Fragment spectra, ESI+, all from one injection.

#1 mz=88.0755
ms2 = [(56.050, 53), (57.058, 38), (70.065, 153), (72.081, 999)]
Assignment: C4H10NO+; most likely C4H9NO as [M+H]+. No structure assigned. RT 19.0 min. CE 53.

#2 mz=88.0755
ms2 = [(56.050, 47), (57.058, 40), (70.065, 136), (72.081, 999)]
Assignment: C4H10NO+; most likely C4H9NO as [M+H]+. No structure assigned. RT 19.1 min. CE 53.

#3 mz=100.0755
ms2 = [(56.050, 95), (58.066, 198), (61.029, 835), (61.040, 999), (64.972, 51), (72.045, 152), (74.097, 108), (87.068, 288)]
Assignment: Ion formula C5H10NO+; adduct and structure open. Some main peaks are unassigned, so the spectrum may be mixed. RT 19.2 min. CE 53.

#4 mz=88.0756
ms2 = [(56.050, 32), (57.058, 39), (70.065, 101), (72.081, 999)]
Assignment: C4H10NO+; most likely C4H9NO as [M+H]+. No structure assigned. RT 19.4 min. CE 53.

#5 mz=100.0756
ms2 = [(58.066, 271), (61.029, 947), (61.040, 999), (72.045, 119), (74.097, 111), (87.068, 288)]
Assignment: Ion formula C5H10NO+; adduct and structure open. Some main peaks are unassigned, so the spectrum may be mixed. RT 19.4 min. CE 53.

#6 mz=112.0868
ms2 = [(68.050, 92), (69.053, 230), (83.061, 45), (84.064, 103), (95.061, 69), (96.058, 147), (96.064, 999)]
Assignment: Ion formula C5H10N3+; adduct and structure open. May be an in-source fragment. Some main peaks are unassigned, so the spectrum may be mixed. RT 19.6 min. CE 53.

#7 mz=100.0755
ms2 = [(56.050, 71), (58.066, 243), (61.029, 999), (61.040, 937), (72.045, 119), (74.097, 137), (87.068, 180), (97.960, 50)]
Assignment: Ion formula C5H10NO+; adduct and structure open. Some main peaks are unassigned, so the spectrum may be mixed. RT 19.6 min. CE 53.

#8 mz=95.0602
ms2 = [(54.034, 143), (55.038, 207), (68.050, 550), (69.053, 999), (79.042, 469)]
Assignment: Ion formula C5H7N2+; adduct and structure open. Some main peaks are unassigned, so the spectrum may be mixed. RT 19.7 min. CE 53.

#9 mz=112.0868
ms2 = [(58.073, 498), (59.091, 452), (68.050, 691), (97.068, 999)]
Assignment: Ion formula C5H10N3+; adduct and structure open. Some main peaks are unassigned, so the spectrum may be mixed. RT 19.8 min. CE 53.

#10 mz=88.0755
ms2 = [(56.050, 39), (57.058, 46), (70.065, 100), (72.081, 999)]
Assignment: Ion formula C4H10NO+; adduct and structure open. RT 19.9 min. CE 53.

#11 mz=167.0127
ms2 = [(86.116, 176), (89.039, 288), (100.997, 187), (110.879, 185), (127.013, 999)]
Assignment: Likely inorganic or metal-containing ion. A better scan would help confirm this. Confidence 0.78. RT 19.9 min. CE 53.

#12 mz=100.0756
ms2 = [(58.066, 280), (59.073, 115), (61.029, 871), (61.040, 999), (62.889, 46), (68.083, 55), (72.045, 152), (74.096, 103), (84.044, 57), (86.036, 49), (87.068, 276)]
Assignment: Ion formula C5H10NO+; adduct and structure open. Some main peaks are unassigned, so the spectrum may be mixed. RT 20.0 min. CE 53.

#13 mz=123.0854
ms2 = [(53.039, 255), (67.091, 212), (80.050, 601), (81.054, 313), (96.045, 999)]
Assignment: Unassigned. RT 20.0 min. CE 53.

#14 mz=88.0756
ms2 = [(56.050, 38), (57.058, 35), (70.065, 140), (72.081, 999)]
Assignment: C4H10NO+; most likely C4H9NO as [M+H]+. No structure assigned. RT 20.2 min. CE 53.

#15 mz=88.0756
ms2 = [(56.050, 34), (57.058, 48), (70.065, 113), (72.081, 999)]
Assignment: C4H10NO+; most likely C4H9NO as [M+H]+. No structure assigned. RT 20.3 min. CE 53.

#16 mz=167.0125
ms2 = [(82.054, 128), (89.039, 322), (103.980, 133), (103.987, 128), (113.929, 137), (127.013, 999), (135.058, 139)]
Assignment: Probably not a sample metabolite as such: calcium adduct ion, CaC5H7N2O2+. A better scan would help confirm this. Confidence 0.74. RT 20.3 min. CE 53.

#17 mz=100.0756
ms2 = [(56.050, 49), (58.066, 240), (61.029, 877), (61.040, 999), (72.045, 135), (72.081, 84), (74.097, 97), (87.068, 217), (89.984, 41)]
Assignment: Ion formula C5H10NO+; adduct and structure open. Some main peaks are unassigned, so the spectrum may be mixed. RT 20.4 min. CE 53.

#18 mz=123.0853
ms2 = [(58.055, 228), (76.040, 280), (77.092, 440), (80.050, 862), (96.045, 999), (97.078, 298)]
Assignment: Unassigned. RT 20.5 min. CE 53.

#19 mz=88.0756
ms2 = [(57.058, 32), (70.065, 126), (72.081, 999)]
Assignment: C4H10NO+; most likely C4H9NO as [M+H]+. No structure assigned. RT 20.6 min. CE 53.

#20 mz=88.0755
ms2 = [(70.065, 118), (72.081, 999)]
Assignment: C4H10NO+; most likely C4H9NO as [M+H]+. No structure assigned. RT 20.7 min. CE 53.

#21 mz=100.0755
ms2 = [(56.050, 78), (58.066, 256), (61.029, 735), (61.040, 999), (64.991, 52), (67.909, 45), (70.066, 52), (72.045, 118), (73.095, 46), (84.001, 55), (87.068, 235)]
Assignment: Ion formula C5H10NO+; adduct and structure open. Some main peaks are unassigned, so the spectrum may be mixed. RT 20.7 min. CE 53.

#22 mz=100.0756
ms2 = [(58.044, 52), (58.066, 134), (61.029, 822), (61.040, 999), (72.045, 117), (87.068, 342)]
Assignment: Ion formula C5H10NO+; adduct and structure open. Some main peaks are unassigned, so the spectrum may be mixed. RT 20.7 min. CE 53.

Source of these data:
Source: Rattus norvegicus
Acquired on: Thermo Q Exactive Orbitrap
This injection: treatment: vehicle (saline); material: serum; health: chronic social isolation (depression model); time: 3 weeks treatment; chromatography: HILIC; SeQuant ZIC-HILIC (150 x 2.1mm,5um)
Dataset: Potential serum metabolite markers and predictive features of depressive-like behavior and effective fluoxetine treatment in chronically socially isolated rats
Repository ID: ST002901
